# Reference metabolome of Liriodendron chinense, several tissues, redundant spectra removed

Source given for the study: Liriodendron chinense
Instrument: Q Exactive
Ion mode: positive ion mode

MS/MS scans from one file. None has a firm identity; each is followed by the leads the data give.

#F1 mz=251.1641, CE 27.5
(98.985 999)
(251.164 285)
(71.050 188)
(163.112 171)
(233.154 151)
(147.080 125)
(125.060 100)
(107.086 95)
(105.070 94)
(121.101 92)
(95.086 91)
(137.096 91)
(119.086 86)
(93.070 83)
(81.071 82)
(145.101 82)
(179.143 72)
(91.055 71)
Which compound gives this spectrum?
Precursor loses H2O to 233.154. Assigned ions: 163.112 C11H15O+, 71.050 C4H7O+. Likely formula C15H22O3 ([M+H]+, ion C15H23O3+). Much of the strong signal is not assigned to this ion.

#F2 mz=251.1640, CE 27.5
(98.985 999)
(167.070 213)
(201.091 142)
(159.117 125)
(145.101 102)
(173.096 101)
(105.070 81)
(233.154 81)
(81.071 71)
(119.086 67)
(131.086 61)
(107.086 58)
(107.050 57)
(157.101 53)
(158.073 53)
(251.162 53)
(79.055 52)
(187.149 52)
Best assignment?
Assigned ions: 173.096 C12H13O+, 167.070 C9H11O3+, 159.117 C12H15+, 145.101 C11H13+. Likely formula C15H22O3 ([M+H]+, ion C15H23O3+). Much of the strong signal is not assigned to this ion.

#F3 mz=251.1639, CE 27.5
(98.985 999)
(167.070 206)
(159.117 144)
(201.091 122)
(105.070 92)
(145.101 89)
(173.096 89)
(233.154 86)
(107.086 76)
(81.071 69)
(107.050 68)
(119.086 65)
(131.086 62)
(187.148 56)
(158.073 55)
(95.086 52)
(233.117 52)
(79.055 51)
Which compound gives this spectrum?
Main product ions: 167.070 C9H11O3+, 159.117 C12H15+. Likely formula C15H22O3 ([M+H]+, ion C15H23O3+). Much of the strong signal is not assigned to this ion.

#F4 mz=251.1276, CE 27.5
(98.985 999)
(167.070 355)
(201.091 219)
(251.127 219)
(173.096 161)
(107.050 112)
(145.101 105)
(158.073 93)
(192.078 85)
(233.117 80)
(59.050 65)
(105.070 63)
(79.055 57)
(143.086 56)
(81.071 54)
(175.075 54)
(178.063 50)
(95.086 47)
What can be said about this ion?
Fragment formulas: 201.091 C13H13O2+, 173.096 C12H13O+, 167.070 C9H11O3+, 107.050 C7H7O+. Ion formula C14H19O4+; adduct and structure open.

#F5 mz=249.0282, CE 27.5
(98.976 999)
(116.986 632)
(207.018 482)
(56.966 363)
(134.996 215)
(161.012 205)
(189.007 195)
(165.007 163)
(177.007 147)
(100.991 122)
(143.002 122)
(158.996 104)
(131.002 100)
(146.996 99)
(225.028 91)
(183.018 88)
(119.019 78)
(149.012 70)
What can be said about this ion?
Likely calcium adduct ion: CaC7H13O7+.

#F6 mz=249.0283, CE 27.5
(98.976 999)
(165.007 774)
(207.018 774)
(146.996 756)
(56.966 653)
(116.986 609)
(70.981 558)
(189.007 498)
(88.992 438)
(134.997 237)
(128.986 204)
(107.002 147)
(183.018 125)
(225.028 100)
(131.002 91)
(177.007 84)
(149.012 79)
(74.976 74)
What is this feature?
Likely calcium adduct ion: CaC7H13O7+.

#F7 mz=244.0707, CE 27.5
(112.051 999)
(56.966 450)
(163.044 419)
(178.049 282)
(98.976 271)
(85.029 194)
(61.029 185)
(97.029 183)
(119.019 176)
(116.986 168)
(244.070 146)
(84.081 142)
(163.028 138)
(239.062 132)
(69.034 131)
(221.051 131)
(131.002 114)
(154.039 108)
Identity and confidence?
Small ions: 112.051 C4H6N3O+, 97.029 C5H5O2+. No formula scored well. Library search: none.

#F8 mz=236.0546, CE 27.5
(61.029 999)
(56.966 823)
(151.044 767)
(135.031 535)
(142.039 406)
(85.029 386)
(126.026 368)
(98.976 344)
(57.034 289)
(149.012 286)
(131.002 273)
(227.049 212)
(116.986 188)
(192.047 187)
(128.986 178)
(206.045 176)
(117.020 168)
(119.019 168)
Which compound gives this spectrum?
Precursor loses CH2O to 206.045. No formula scored well. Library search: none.

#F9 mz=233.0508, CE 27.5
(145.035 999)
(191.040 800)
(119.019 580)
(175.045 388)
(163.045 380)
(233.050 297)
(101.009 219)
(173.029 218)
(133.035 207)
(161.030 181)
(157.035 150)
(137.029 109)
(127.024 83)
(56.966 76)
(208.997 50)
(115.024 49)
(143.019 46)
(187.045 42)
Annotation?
Precursor loses C2H2O to 191.040, C2H4O2 to 173.029, C5H8O4 to 101.009. No formula scored well. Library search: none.

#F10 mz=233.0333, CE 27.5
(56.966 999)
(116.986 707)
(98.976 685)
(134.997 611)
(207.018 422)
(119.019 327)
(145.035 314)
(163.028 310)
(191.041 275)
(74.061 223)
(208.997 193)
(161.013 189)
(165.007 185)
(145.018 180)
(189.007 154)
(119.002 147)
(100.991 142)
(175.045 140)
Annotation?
Likely calcium adduct ion: CaC7H13O6+.

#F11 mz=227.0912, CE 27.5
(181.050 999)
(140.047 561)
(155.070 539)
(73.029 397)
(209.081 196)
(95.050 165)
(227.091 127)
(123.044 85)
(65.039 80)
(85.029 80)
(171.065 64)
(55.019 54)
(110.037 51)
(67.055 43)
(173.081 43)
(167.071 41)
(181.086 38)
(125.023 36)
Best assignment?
Precursor loses H2O to 209.081, C2H6O to 181.050, C5H8O4 to 95.050. [M+H]+ of C11H14O5; best candidate, uncertain: COc1cc(C(=O)CCO)cc(OC)c1O.
Candidates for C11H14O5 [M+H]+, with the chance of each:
- 67% COc1cc(C(=O)CCO)cc(OC)c1O
- 33% something else

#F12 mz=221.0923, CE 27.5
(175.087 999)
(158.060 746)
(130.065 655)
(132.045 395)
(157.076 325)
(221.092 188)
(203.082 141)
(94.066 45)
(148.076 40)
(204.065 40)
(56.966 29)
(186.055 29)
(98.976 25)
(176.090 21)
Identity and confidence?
Precursor loses H2O to 203.082, CH2O2 to 175.087, CH2O2 + H2O to 157.076. Fragment formulas: 175.087 C10H11N2O+, 158.060 C10H8NO+, 130.065 C9H8N+. [M+H]+ of C11H12N2O3; best candidate, uncertain: Oxindolylalanine, NC(CC1C(=O)Nc2ccccc21)C(=O)O. Likely class: Indoles and derivatives.
Candidates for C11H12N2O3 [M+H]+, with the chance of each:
- 64% Oxindolylalanine, NC(CC1C(=O)Nc2ccccc21)C(=O)O
- 4% O=C(O)C1CC2c3ccccc3NOC2N1
- 4% 2-(3-amino-2-oxo-3,4-dihydro-1H-quinolin-4-yl)acetic acid, NC1C(=O)Nc2ccccc2C1CC(=O)O
- 3% O=C(O)C1CC2(O)c3ccccc3NC2N1
- 25% something else

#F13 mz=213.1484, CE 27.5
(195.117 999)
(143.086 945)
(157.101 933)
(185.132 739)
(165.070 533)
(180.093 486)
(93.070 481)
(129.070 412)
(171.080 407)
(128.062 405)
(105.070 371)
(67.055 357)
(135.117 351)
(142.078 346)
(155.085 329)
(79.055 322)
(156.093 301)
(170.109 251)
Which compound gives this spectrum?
Peaks explained: 143.086 C11H11+, 93.070 C7H9+. Tentative composition C12H21O3+.

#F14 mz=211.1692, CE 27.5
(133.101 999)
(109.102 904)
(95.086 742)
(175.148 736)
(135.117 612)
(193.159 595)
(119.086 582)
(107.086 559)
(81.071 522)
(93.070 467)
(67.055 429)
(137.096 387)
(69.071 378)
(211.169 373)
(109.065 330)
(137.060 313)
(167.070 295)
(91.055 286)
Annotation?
Precursor loses H2O to 193.159, 2 H2O to 175.148. Assigned ions: 133.101 C10H13+, 109.102 C8H13+, 95.086 C7H11+. Likely formula C13H22O2 ([M+H]+, ion C13H23O2+).

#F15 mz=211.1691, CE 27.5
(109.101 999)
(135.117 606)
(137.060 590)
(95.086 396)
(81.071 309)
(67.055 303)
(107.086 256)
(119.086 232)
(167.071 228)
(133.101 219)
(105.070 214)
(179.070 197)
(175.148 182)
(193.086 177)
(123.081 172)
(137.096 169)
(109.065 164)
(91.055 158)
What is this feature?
Precursor loses 2 H2O to 175.148. Fragments: 135.117 C10H15+, 109.101 C8H13+, 107.086 C8H11+, 95.086 C7H11+, 81.071 C6H9+, 67.055 C5H7+. Likely formula C13H22O2 ([M+H]+, ion C13H23O2+).

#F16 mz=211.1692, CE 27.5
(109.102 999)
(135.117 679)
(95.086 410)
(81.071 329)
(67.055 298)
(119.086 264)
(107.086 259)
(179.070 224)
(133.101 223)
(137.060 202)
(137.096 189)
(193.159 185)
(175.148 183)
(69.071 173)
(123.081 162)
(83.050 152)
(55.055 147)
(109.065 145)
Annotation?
Precursor loses H2O to 193.159, 2 H2O to 175.148. Fragment formulas: 135.117 C10H15+, 109.102 C8H13+, 107.086 C8H11+, 95.086 C7H11+, 81.071 C6H9+, 67.055 C5H7+. Likely formula C13H22O2 ([M+H]+, ion C13H23O2+).

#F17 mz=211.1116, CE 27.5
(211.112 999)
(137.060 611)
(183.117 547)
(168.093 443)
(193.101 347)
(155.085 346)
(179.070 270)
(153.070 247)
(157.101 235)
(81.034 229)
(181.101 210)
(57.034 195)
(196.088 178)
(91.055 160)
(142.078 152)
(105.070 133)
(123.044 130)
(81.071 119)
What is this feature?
Precursor loses H2O to 193.101, CO to 183.117, CH2O to 181.101. Fragments: 193.101 C15H13+, 183.117 C14H15+, 157.101 C12H13+, 155.085 C12H11+, 153.070 C12H9+, 81.034 C5H5O+. Ion formula C15H15O+; adduct and structure open.

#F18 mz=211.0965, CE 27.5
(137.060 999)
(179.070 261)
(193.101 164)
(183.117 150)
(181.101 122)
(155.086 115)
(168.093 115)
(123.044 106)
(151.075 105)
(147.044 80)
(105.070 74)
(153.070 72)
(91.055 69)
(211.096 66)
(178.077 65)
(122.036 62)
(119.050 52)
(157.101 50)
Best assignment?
Precursor loses CH4O to 179.070, C2H4O2 to 151.075. Fragments: 179.070 C10H11O3+, 137.060 C8H9O2+, 123.044 C7H7O2+. Likely formula C11H14O4 ([M+H]+, ion C11H15O4+).
Candidates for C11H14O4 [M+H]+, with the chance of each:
- 18% COC(=O)CCc1ccc(O)c(OC)c1
- 82% something else

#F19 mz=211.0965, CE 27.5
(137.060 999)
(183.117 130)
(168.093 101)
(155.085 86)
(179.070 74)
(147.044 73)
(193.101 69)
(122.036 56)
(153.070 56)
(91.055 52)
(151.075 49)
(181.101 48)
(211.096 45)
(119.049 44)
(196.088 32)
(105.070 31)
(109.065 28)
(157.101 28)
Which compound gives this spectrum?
Peaks explained: 179.070 C10H11O3+, 147.044 C9H7O2+, 137.060 C8H9O2+, 91.055 C7H7+. Likely formula C11H14O4 ([M+H]+, ion C11H15O4+).
Candidates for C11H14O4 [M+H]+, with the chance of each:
- 18% COC(=O)CCc1ccc(O)c(OC)c1
- 82% something else

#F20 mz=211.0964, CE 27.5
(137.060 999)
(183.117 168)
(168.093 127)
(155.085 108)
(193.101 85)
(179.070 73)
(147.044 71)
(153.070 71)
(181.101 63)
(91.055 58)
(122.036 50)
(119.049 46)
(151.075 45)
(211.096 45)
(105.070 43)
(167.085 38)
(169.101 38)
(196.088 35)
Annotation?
Fragment formulas: 179.070 C10H11O3+, 151.075 C9H11O2+, 147.044 C9H7O2+, 137.060 C8H9O2+, 119.049 C8H7O+, 91.055 C7H7+. Likely formula C11H14O4 ([M+H]+, ion C11H15O4+).
Candidates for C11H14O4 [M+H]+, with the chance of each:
- 18% COC(=O)CCc1ccc(O)c(OC)c1
- 82% something else

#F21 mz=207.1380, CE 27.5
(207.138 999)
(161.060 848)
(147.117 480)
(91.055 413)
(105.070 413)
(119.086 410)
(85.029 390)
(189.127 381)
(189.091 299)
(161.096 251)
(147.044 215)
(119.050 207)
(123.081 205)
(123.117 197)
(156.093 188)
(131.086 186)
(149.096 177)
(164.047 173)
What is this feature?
Precursor loses H2O to 189.127, C2H6O to 161.096, C2H4O2 to 147.117. Fragment formulas: 147.117 C11H15+, 105.070 C8H9+, 91.055 C7H7+. Ion formula C13H19O2+; adduct and structure open.

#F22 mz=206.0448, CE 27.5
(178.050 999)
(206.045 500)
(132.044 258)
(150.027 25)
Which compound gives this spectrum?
Precursor loses CO to 178.050, C2H2O3 to 132.044. Fragments: 178.050 C9H8NO3+, 132.044 C8H6NO+. [M+H]+ of C10H7NO4, probably xanthurenic acid, O=C(O)c1cc(O)c2cccc(O)c2n1.
Candidates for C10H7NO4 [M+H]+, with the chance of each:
- 72% xanthurenic acid, O=C(O)c1cc(O)c2cccc(O)c2n1
- 4% 6-hydroxykynurenic acid, O=C(O)c1cc(=O)c2cc(O)ccc2[nH]1
- 24% something else

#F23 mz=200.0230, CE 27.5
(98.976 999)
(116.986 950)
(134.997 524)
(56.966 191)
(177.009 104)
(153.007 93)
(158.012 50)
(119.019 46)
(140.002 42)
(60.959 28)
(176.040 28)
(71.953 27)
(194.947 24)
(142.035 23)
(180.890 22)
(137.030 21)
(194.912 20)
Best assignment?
Likely calcium adduct ion: CaC6H10NO4+.

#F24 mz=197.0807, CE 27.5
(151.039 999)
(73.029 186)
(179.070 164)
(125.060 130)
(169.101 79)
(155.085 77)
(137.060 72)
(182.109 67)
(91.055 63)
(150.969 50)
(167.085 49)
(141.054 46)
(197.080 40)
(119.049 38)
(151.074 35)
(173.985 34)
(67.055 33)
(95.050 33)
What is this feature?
Precursor loses H2O to 179.070, C2H6O to 151.039. Fragment formulas: 179.070 C10H11O3+, 151.039 C8H7O3+, 137.060 C8H9O2+, 125.060 C7H9O2+, 91.055 C7H7+, 73.029 C3H5O2+. [M+H]+ of C10H12O4; best candidate, uncertain: beta-Hydroxypropiovanillone, COc1cc(C(=O)CCO)ccc1O. Likely class: Organooxygen compounds.
Candidates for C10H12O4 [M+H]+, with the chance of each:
- 60% beta-Hydroxypropiovanillone, COc1cc(C(=O)CCO)ccc1O
- 40% something else

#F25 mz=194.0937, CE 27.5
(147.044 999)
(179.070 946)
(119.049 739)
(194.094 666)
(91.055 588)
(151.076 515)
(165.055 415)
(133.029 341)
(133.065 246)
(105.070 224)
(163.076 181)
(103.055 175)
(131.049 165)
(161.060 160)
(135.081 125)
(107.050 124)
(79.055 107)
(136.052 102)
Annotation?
Likely calcium adduct ion: CaC5H18N2O3+.
